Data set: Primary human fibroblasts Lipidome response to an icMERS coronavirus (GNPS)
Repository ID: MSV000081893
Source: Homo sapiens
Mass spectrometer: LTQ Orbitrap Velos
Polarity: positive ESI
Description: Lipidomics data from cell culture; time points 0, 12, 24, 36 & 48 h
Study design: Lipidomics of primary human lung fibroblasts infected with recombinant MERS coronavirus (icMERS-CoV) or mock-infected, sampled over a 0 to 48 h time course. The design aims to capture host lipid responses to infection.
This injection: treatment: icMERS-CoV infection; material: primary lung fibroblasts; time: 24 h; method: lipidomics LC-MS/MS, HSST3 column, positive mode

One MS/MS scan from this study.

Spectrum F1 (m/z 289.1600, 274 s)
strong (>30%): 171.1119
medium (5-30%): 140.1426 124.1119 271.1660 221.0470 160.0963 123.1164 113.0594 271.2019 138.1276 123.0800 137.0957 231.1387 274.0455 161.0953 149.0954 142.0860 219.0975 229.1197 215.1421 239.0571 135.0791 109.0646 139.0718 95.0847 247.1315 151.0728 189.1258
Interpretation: Low-mass fragments fit 123.1164 C9H15+, 95.0847 C7H11+.
